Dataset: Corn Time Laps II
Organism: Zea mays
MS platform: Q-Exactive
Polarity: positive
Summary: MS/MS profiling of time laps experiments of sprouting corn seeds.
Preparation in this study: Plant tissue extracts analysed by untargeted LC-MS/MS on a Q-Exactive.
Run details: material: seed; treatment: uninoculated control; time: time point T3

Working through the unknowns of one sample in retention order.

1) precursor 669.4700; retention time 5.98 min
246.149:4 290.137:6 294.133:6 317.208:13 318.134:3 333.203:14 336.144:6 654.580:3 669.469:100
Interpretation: Formula candidates: C36H65N2O9+ 0.09. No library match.

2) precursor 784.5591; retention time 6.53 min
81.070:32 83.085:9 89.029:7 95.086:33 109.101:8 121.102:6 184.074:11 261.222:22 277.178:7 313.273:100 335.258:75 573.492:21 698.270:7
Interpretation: Fragments with one fitting formula: 121.102 C9H13+, 109.101 C8H13+, 95.086 C7H11+, 83.085 C6H11+, 81.070 C6H9+. No confident formula. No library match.

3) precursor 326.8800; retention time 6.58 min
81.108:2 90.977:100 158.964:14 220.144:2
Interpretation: Reads as inorganic or metal-containing ion. (p = 0.65)

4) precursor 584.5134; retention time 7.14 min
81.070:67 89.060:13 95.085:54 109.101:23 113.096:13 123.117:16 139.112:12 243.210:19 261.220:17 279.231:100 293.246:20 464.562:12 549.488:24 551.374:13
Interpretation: Fragments with one fitting formula: 139.112 C9H15O+, 123.117 C9H15+, 113.096 C7H13O+, 109.101 C8H13+, 95.085 C7H11+, 89.060 C4H9O2+, 81.070 C6H9+. Formula candidates: C37H66N3O2+ 0.09. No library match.

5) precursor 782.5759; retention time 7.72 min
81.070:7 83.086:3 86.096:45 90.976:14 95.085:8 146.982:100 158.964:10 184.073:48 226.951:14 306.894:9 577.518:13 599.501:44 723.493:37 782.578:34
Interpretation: Fragments with one fitting formula: 95.085 C7H11+, 86.096 C5H12N+, 81.070 C6H9+. No confident formula. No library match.

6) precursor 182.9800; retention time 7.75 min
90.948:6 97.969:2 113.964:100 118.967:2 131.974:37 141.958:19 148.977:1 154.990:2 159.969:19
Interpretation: Reads as inorganic or metal-containing ion. (p = 0.80)

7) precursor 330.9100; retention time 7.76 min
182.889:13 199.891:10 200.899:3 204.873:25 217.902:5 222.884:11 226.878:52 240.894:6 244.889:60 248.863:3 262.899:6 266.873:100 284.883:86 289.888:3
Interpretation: Reads as inorganic or metal-containing ion. (p = 0.80)
